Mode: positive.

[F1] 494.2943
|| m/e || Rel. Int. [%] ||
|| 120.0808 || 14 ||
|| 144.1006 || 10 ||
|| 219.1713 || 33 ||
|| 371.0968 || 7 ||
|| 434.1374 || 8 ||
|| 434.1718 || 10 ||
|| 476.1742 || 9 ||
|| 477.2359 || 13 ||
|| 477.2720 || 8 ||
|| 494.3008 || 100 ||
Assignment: Low-mass fragments fit 120.0808 C8H10N+. Retention 0.5 min.

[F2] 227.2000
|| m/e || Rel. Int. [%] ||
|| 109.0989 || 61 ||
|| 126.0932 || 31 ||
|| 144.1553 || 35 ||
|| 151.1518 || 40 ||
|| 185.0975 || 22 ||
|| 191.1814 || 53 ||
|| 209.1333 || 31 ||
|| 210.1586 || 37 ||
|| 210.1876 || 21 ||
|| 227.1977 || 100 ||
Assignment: Not annotated. Retention 0.7 min.

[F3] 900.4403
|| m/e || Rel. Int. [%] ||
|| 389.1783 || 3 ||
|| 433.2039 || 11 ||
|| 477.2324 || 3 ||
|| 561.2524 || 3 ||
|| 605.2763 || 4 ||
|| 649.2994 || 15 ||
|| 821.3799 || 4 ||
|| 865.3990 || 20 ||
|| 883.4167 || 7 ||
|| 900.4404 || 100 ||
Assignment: Mass differences fit NH3 to 883.4167. Ion formula probably C40H70NO21+. Retention 0.3 min.

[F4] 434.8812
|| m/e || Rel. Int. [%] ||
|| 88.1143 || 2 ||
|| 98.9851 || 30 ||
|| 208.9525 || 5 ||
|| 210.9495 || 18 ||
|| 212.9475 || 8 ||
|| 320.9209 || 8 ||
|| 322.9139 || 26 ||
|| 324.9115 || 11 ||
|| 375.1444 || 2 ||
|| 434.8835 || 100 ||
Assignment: Likely inorganic or metal-containing ion. Retention 0.8 min.

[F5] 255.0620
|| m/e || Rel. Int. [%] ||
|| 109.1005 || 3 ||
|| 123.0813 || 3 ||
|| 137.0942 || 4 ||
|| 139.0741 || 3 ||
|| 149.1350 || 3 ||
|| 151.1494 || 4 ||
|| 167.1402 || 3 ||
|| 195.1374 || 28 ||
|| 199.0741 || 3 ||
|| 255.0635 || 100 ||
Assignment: No confident match or formula. Retention 0.4 min.

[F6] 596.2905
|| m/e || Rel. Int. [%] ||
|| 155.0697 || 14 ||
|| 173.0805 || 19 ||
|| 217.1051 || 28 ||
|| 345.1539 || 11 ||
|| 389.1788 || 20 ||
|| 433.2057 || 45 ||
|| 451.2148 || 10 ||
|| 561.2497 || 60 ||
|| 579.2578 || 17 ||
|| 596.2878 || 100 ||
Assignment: Ion formula probably C26H46NO14+. Retention 0.3 min.
Candidates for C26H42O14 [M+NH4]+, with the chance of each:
22% O=C(O)CCCCC(=O)OCCOCCOC(=O)CCCCC(=O)OCCOCCOC(=O)CCCCC(=O)O (in silico)
78% none of these

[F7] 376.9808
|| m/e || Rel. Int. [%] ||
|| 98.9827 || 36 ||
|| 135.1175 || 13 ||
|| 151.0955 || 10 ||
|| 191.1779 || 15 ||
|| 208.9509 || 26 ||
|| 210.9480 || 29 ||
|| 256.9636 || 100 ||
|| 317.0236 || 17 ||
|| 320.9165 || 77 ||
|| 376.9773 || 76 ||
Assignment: Likely inorganic or metal-containing ion. Retention 0.8 min.

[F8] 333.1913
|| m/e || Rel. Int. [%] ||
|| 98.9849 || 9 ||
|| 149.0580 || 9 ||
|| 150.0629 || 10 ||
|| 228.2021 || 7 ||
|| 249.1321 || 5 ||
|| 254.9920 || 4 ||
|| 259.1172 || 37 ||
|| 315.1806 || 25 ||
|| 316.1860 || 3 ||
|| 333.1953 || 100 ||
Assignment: Mass differences fit H2O to 315.1806. Tentative formulas, best first: C16H29O7+ (score 0.70, explains 33%). If right, neutral C16H28O7, [M+H]+. Retention 0.5 min.

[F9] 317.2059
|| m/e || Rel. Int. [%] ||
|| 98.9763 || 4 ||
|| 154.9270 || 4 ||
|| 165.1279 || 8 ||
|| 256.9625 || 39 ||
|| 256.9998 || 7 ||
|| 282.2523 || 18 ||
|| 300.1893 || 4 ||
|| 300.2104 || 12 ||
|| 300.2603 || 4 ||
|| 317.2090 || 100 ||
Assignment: Ion formula probably C18H30NaO3+. This ion alone may not settle the call. Retention 0.8 min.

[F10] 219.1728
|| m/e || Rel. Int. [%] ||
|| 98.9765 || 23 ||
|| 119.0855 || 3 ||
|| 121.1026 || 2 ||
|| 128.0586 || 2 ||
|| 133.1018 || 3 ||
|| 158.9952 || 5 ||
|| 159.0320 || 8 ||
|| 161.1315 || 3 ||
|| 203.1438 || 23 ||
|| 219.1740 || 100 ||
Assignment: Ion formula C15H23O+; adduct and structure open. Retention 0.6 min.

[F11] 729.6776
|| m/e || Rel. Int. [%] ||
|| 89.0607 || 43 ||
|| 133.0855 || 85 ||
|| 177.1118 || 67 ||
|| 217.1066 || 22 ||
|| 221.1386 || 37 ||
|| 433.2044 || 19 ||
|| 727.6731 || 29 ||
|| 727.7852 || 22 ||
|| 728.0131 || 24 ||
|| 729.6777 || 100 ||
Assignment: Low-mass fragments fit 89.0607 C4H9O2+. Retention 0.3 min.

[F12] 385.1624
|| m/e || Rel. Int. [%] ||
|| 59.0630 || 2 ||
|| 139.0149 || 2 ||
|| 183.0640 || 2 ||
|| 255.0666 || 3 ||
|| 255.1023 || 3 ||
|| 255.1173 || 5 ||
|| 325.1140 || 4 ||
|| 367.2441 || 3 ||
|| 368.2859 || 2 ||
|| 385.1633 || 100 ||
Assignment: Unknown. Retention 0.5 min.

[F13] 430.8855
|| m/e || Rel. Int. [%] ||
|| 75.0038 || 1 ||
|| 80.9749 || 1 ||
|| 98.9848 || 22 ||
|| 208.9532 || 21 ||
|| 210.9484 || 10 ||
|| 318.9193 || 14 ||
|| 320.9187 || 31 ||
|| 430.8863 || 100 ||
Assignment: Likely inorganic or metal-containing ion. Retention 0.7 min.

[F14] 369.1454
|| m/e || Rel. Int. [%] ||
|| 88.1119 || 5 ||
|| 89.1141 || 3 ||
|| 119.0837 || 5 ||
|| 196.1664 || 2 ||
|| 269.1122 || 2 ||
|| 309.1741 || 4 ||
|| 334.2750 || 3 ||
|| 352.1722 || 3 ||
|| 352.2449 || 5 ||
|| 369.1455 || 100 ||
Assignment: Ion formula C23H22NaO3+; adduct and structure open. This ion alone may not settle the call. Retention 0.8 min.

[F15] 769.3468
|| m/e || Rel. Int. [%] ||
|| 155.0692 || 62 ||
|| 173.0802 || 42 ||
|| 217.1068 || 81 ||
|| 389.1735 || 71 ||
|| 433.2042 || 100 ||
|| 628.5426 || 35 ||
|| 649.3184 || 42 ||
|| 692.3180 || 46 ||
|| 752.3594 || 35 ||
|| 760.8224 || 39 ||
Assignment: Not annotated. Retention 0.3 min.

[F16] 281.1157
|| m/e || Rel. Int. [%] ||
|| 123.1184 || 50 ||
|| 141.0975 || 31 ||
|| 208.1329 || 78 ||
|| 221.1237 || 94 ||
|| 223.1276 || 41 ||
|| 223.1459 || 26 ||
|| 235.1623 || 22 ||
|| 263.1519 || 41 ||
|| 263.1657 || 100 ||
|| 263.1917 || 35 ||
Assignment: No annotation. Retention 0.4 min.

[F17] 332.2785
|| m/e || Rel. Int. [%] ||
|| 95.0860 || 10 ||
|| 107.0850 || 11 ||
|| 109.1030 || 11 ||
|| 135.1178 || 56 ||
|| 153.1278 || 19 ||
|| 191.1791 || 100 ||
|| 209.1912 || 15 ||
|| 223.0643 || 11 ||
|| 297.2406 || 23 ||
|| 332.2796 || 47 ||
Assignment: Ion formula probably C18H38NO4+. The call may need more than this one scan. Retention 0.8 min.

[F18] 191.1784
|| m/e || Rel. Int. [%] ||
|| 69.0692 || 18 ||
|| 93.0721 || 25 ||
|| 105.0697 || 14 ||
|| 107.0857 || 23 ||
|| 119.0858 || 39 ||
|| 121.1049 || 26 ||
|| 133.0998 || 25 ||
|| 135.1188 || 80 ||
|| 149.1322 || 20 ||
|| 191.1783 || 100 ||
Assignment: Mass differences fit C3H6 to 149.1322. Ion formula C14H23+; adduct and structure open. This scan alone may not settle the call. Retention 0.8 min.

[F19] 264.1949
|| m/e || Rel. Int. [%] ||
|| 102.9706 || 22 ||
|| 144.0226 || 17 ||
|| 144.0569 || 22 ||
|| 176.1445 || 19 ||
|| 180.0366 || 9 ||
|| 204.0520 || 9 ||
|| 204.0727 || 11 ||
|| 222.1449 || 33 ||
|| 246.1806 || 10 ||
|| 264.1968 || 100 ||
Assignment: Ion formula probably C16H26NO2+. Retention 0.7 min.

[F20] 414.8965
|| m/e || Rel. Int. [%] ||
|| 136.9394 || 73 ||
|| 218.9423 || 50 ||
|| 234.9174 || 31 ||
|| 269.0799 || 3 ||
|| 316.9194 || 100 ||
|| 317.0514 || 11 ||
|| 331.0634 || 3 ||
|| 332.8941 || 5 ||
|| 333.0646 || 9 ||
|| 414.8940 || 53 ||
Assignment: Likely inorganic or metal-containing ion. Retention 0.4 min.

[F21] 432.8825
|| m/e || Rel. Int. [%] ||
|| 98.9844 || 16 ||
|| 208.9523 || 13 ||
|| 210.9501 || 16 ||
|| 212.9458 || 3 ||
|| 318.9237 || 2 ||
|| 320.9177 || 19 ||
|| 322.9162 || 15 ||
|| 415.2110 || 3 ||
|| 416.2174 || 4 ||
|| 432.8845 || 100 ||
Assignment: Likely inorganic or metal-containing ion. Retention 0.7 min.

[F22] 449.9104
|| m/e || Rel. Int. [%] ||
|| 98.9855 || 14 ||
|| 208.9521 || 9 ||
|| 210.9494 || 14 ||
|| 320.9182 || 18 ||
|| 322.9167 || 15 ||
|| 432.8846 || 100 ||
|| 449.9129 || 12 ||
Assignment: Likely inorganic or metal-containing ion. Retention 0.8 min.

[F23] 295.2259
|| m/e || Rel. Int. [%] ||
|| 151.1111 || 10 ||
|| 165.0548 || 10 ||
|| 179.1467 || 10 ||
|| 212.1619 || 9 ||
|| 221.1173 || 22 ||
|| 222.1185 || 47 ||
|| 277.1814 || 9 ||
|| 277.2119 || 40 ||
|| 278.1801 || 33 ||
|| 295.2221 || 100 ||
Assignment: Unknown. Retention 0.7 min.

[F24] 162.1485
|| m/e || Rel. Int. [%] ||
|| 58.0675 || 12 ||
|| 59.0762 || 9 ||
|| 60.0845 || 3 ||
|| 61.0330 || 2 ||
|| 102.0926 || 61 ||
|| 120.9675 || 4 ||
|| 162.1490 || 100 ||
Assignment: Ion formula probably C8H20NO2+. The call may need more than this one scan. Retention 0.4 min.

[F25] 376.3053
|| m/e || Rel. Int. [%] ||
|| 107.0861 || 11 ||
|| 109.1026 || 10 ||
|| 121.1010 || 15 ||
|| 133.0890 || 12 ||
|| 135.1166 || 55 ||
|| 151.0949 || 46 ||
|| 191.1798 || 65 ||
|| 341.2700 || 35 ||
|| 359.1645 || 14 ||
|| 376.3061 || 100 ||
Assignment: Mass differences fit H2O + NH3 to 341.2700. Ion formula probably C20H42NO5+. This ion alone may not settle the call. Retention 0.8 min.

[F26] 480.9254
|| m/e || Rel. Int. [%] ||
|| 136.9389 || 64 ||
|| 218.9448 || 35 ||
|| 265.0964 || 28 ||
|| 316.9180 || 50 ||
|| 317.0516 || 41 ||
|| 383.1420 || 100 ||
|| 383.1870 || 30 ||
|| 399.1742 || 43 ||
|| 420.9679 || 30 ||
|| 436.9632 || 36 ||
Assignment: Likely inorganic or metal-containing ion. This scan alone may not settle the call. Retention 0.4 min.

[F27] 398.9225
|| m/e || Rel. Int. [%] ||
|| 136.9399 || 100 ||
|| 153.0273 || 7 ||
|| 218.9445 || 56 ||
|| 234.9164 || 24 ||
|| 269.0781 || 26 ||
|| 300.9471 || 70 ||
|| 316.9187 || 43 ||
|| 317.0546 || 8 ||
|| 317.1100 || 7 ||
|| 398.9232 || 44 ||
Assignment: Likely inorganic or metal-containing ion. Retention 0.4 min.

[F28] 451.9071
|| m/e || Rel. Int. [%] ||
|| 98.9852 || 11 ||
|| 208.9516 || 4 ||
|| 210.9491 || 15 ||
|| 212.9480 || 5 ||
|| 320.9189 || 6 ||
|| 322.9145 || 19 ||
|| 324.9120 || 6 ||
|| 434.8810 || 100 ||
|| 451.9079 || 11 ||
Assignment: Likely inorganic or metal-containing ion. Retention 0.8 min.

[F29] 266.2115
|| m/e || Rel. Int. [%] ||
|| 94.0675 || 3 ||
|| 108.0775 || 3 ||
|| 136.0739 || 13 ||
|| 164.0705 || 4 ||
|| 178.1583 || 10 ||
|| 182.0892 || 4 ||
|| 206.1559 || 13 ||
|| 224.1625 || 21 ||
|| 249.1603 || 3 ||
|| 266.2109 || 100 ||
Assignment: Unassigned. Retention 0.8 min.

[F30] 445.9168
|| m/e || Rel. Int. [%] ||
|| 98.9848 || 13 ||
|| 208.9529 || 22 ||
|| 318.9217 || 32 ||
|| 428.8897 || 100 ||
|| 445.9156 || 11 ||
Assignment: [M+NH4]+ of C9H15Cl6O4P, probably Tris(1,3-dichloro-2-propyl) phosphate, O=P(OC(CCl)CCl)(OC(CCl)CCl)OC(CCl)CCl. Retention 0.8 min.
Candidates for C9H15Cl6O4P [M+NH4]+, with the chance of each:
74% Tris(1,3-dichloro-2-propyl) phosphate, O=P(OC(CCl)CCl)(OC(CCl)CCl)OC(CCl)CCl
7% tris(2,3-dichloropropyl) phosphate, O=P(OCC(Cl)CCl)(OCC(Cl)CCl)OCC(Cl)CCl
19% none of these

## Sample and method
Study design: Lipidomics of plasma, kidney, sciatic nerve and retina from control (db/m) and diabetic (db/db) mice. The study compares diabetic with control animals within each tissue to look at microvascular complications.
Run type: pooled QC
Data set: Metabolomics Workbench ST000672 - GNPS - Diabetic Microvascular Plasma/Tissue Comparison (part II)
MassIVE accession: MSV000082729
